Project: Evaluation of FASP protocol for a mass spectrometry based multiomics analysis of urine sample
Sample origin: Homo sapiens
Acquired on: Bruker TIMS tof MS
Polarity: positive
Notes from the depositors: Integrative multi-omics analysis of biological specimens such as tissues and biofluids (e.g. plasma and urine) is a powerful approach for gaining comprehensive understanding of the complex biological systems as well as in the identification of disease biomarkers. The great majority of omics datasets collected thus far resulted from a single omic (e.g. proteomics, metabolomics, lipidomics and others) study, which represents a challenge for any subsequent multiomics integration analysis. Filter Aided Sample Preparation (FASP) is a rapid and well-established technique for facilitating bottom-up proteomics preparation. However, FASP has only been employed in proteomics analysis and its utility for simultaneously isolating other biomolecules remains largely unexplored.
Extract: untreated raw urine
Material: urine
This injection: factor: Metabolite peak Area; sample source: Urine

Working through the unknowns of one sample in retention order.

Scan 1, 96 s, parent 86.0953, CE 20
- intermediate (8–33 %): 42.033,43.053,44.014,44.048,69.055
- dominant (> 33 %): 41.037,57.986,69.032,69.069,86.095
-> Ion C5H12N+, likely [M+H]+ of C5H11N; structure open.
Annotated peaks: 41.037 C3H5+ | 42.033 C2H4N+ | 43.053 C3H7+ | 44.048 C2H6N+ | 69.069 C5H9+ | 86.095 C5H12N+ (precursor)
Possible structures for C5H11N [M+H]+ (probability): 0.24 Piperidine, C1CCNCC1 | 0.76 none of these

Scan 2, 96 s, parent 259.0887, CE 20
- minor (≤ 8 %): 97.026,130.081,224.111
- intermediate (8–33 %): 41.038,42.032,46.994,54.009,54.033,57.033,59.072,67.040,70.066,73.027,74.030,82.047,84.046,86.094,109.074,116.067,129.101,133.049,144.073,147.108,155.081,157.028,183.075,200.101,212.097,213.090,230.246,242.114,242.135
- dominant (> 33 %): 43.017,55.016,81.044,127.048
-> Ion C10H15N2O6+, likely [M+H]+ of C10H14N2O6; structure open. A better scan would help confirm this.
Annotated peaks: 41.038 C3H5+ | 42.032 C2H4N+ | 43.017 C2H3O+ | 54.033 C3H4N+ | 55.016 C3H3O+ | 57.033 C3H5O+ | 70.066 C4H8N+ | 73.027 C3H5O2+ | 81.044 C4H5N2+ | 86.094 C5H12N+ | 97.026 C5H5O2+ | 109.074 C6H9N2+ | 127.048 C5H7N2O2+ | 129.101 C6H13N2O+ | 133.049 C5H9O4+ | 155.081 C7H11N2O2+ | 183.075 C8H11N2O3+
Possible structures for C10H14N2O6 [M+H]+ (probability): 0.11 Imidazoleacetic acid riboside, O=C(O)Cc1cn(C2OC(CO)C(O)C2O)cn1 | 0.03 O=C(O)Cc1cncn1C1OC(CO)C(O)C1O | 0.86 none of these

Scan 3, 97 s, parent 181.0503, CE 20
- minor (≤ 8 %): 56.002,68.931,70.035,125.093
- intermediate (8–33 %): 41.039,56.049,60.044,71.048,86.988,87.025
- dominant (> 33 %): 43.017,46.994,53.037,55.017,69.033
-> Tentative composition C6H13O4S+. A better scan would help confirm this.
Annotated peaks: 41.039 C3H5+ | 43.017 C2H3O+ | 46.994 CH3S+ | 53.037 C4H5+ | 55.017 C3H3O+ | 69.033 C4H5O+ | 71.048 C4H7O+ | 86.988 C3H3OS+ | 87.025 C4H7S+

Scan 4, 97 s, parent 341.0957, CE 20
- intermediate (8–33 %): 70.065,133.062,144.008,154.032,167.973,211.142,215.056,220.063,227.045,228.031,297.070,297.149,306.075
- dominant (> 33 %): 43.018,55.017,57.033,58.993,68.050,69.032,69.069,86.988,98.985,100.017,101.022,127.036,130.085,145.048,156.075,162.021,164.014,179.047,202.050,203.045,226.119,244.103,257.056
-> By mass alone: 70.065 C4H8N+, 69.069 C5H9+, 57.033 C3H5O+, 55.017 C3H3O+, 43.018 C2H3O+. Commonly read as 70.065 (proline immonium), though other structures fit. No confident formula. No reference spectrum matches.

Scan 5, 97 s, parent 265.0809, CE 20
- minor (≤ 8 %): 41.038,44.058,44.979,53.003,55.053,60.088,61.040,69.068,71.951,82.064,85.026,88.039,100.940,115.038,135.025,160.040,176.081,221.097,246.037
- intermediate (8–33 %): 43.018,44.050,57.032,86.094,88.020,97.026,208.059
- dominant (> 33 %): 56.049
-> By mass alone: 88.039 C3H6NO2+, 86.094 C5H12N+, 69.068 C5H9+, 57.032 C3H5O+, 56.049 C3H6N+, 44.050 C2H6N+, 43.018 C2H3O+, 41.038 C3H5+. Commonly read as 86.094 (leucine or isoleucine immonium), though other structures fit. Candidate ion formulas, none certain: C12H13N2O5+ 0.37; C10H12F3N2O3+ 0.11. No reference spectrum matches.

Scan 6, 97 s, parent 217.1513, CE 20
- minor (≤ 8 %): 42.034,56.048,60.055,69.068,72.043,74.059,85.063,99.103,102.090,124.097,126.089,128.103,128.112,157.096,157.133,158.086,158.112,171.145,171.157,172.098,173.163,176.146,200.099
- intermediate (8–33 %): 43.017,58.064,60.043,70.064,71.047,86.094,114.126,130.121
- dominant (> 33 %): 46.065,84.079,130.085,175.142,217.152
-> Likely N2-acetyl,N6,N6-dimethyllysine, CC(=O)NC(CCCCN(C)C)C(=O)O (C10H20N2O3, [M+H]+). Likely class: Carboxylic acids and derivatives.
Annotated peaks: 42.034 C2H4N+ | 43.017 C2H3O+ | 46.065 C2H8N+ | 56.048 C3H6N+ | 58.064 C3H8N+ dimethyliminium | 60.043 C2H6NO+ | 70.064 C4H8N+ | 71.047 C4H7O+ | 84.079 C5H10N+ | 86.094 C5H12N+ from *CCCN(C)C | 102.090 C5H12NO+ | 114.126 C7H16N+ | 130.085 C6H12NO2+ | 130.121 C7H16NO+ | 157.096 C7H13N2O2+ | 157.133 C8H17N2O+ | 175.142 C8H19N2O2+ | 217.152 C10H21N2O3+ (precursor)
Possible structures for C10H20N2O3 [M+H]+ (probability): 0.71 N2-acetyl,N6,N6-dimethyllysine, CC(=O)NC(CCCCN(C)C)C(=O)O | 0.29 none of these

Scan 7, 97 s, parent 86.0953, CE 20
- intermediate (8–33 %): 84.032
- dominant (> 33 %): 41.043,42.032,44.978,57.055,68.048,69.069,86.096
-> Tentative composition C5H12N+. A better scan would help confirm this. Much of the strong signal is not assigned to this ion.

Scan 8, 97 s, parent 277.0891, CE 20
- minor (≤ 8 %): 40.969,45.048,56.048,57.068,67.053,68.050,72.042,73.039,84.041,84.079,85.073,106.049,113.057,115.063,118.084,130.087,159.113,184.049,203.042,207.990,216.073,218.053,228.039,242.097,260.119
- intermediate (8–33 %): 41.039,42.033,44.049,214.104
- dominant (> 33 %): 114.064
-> Tentative composition C12H13N4O4+. A better scan would help confirm this.
Annotated peaks: 41.039 C3H5+ | 42.033 C2H4N+ | 44.049 C2H6N+ | 56.048 C3H6N+ | 57.068 C4H9+ | 114.064 C4H8N3O+ | 228.039 C11H6N3O3+

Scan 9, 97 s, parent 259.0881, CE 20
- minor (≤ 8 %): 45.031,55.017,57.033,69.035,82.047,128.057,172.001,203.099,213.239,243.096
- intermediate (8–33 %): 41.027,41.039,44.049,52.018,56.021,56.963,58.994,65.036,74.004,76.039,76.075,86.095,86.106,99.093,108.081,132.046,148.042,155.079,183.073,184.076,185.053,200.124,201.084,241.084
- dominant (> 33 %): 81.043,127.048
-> Ion C10H15N2O6+, likely [M+H]+ of C10H14N2O6; structure open. A better scan would help confirm this.
Annotated peaks: 41.039 C3H5+ | 44.049 C2H6N+ | 52.018 C3H2N+ | 55.017 C3H3O+ | 57.033 C3H5O+ | 76.039 C2H6NO2+ | 76.075 C3H10NO+ | 81.043 C4H5N2+ | 86.095 C5H12N+ | 108.081 C7H10N+ | 127.048 C5H7N2O2+ | 155.079 C7H11N2O2+ | 185.053 C7H9N2O4+ | 201.084 C8H13N2O4+
Possible structures for C10H14N2O6 [M+H]+ (probability): 0.10 Imidazoleacetic acid riboside, O=C(O)Cc1cn(C2OC(CO)C(O)C2O)cn1 | 0.03 O=C(O)Cc1cncn1C1OC(CO)C(O)C1O | 0.87 none of these

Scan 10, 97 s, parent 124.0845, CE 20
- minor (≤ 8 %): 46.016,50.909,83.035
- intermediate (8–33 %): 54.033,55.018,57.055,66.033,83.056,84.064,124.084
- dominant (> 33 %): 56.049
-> By mass alone: 56.049 C3H6N+, 54.033 C3H4N+. No confident formula. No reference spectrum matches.

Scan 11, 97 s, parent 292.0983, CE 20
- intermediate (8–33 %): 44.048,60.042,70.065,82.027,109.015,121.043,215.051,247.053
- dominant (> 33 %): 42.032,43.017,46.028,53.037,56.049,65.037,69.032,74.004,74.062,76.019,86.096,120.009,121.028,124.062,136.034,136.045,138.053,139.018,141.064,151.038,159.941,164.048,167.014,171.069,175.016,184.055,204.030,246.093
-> Precursor loses CH2O2 to 246.093. Candidate ion formulas, none certain: C15H18NO3S+ 0.73. Top candidate: [M+H]+ of C15H17NO3S. Assuming C15H18NO3S+: fragments: 246.093 C14H16NOS+, 215.051 C13H11OS+, 167.014 C8H7O2S+, 151.038 C8H7O3+, 138.053 C7H8NO2+, 121.028 C7H5O2+, 86.096 C5H12N+, 82.027 C4H4NO+, 70.065 C4H8N+, 69.032 C4H5O+, 65.037 C5H5+, 56.049 C3H6N+, 53.037 C4H5+, 46.028 CH4NO+, 44.048 C2H6N+, 43.017 C2H3O+, 42.032 C2H4N+. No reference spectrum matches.

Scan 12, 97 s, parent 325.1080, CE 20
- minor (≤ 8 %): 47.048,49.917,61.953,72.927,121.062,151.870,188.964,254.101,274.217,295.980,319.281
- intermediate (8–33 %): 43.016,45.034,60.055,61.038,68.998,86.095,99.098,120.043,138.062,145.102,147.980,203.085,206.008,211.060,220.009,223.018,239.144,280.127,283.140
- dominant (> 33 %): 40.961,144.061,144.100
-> By mass alone: 86.095 C5H12N+, 45.034 C2H5O+. Commonly read as 86.095 (leucine or isoleucine immonium), though other structures fit. No confident formula. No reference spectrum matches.

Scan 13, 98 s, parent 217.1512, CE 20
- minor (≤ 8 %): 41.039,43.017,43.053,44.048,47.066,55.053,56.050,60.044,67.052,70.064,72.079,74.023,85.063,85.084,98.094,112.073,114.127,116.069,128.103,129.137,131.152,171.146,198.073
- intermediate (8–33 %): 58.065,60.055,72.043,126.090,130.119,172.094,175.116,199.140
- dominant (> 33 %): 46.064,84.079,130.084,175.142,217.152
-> Likely N2-acetyl,N6,N6-dimethyllysine, CC(=O)NC(CCCCN(C)C)C(=O)O (C10H20N2O3, [M+H]+). Likely class: Carboxylic acids and derivatives.
Annotated peaks: 43.017 C2H3O+ | 46.064 C2H8N+ | 58.065 C3H8N+ dimethyliminium | 67.052 C5H7+ | 70.064 C4H8N+ | 72.043 C3H6NO+ | 84.079 C5H10N+ | 85.063 C5H9O+ | 98.094 C6H12N+ | 114.127 C7H16N+ | 116.069 C5H10NO2+ | 126.090 C7H12NO+ | 130.084 C6H12NO2+ | 175.142 C8H19N2O2+ | 217.152 C10H21N2O3+ (precursor)
Possible structures for C10H20N2O3 [M+H]+ (probability): 0.72 N2-acetyl,N6,N6-dimethyllysine, CC(=O)NC(CCCCN(C)C)C(=O)O | 0.28 none of these

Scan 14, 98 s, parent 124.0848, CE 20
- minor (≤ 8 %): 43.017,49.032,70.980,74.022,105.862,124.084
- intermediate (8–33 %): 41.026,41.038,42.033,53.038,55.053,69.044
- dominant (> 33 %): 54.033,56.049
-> Ion C6H10N3+, likely [M+H]+ of C6H9N3; structure open. A better scan would help confirm this.
Annotated peaks: 41.038 C3H5+ | 42.033 C2H4N+ | 53.038 C4H5+ | 54.033 C3H4N+ | 55.053 C4H7+ | 56.049 C3H6N+ | 69.044 C3H5N2+

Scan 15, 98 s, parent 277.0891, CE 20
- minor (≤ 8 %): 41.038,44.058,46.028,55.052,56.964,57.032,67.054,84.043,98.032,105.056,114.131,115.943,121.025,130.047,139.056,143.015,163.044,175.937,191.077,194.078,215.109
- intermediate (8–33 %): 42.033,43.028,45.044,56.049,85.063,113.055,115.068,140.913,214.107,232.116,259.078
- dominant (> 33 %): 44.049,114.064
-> Tentative composition C12H13N4O4+. A better scan would help confirm this.
Annotated peaks: 41.038 C3H5+ | 42.033 C2H4N+ | 44.049 C2H6N+ | 46.028 CH4NO+ | 56.049 C3H6N+ | 84.043 C4H6NO+ | 85.063 C5H9O+ | 114.064 C4H8N3O+ | 121.025 C2H5N2O4+

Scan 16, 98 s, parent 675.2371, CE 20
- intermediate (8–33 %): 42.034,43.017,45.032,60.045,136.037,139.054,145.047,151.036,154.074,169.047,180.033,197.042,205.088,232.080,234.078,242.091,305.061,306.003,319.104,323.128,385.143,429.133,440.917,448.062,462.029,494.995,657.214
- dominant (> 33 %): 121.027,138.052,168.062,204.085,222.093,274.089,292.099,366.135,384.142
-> [M+H]+ of C25H42N2O19; probably 6'-SLN, CC(=O)NC1C(O)OC(CO)C(OC2OC(COC3(C(=O)O)CC(O)C(NC(C)=O)C(C(O)C(O)CO)O3)C(O)C(O)C2O)C1O or a near isomer. Likely class: Organooxygen compounds.
Annotated peaks: 42.034 C2H4N+ | 43.017 C2H3O+ | 45.032 C2H5O+ | 60.045 C2H6NO+ | 121.027 C7H5O2+ | 136.037 C7H6NO2+ | 145.047 C6H9O4+ | 151.036 C3H7N2O5+ | 169.047 C8H9O4+ | 204.085 C8H14NO5+ | 232.080 C9H14NO6+ | 274.089 C11H16NO7+ | 323.128 C20H19O4+ | 429.133 C14H25N2O13+ | 462.029 C12H16NO18+
Possible structures for C25H42N2O19 [M+H]+ (probability): 0.22 6'-SLN, CC(=O)NC1C(O)OC(CO)C(OC2OC(COC3(C(=O)O)CC(O)C(NC(C)=O)C(C(O)C(O)CO)O3)C(O)C(O)C2O)C1O | 0.08 Adgggg, CC(=O)NC1C(O)CC(OC2C(O)C(CO)OC(OC3C(O)C(CO)OC(O)C3NC(C)=O)C2O)(C(=O)O)OC1C(O)C(O)CO | 0.04 beta-Galp-(1->3)-[beta-Neup5Ac-(2->6)]-GalpNAc, CC(=O)NC1C(O)CC(OCC2OC(O)C(NC(C)=O)C(OC3OC(CO)C(O)C(O)C3O)C2O)(C(=O)O)OC1C(O)C(O)CO | 0.03 CC(=O)NC1C(O)OC(COC2(C(=O)O)CC(O)C(NC(C)=O)C(C(O)C(O)CO)O2)C(OC2OC(CO)C(O)C(O)C2O)C1O | 0.63 none of these
